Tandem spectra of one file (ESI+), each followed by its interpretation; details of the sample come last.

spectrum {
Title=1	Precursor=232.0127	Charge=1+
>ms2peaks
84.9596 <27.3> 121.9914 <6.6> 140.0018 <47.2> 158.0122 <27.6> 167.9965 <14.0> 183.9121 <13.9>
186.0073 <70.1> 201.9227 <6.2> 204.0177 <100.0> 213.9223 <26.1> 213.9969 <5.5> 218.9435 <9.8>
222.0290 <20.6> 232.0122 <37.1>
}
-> Likely calcium adduct ion: CaC6H10NO6+. A better scan would help confirm this. It comes off at 1.3 min.

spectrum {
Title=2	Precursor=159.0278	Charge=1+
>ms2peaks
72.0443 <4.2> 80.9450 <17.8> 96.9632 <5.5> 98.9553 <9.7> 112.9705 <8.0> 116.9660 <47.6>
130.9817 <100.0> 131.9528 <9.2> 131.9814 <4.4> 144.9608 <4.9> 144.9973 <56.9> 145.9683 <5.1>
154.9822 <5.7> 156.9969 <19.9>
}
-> Likely inorganic or metal-containing ion. It comes off at 1.3 min.

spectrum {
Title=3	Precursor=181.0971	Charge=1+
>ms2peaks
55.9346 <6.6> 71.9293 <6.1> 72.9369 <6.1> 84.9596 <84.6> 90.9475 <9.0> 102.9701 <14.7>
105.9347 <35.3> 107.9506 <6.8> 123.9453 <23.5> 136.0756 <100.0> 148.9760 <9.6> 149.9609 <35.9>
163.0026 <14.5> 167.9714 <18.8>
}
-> Composition C9H13N2O2+; not identified further. Much of the strong signal is not assigned to this ion. It comes off at 1.3 min.

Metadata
Species: Mus musculus
MS platform: Q Exactive HF
Sample metadata: material: pancreatic islets
Data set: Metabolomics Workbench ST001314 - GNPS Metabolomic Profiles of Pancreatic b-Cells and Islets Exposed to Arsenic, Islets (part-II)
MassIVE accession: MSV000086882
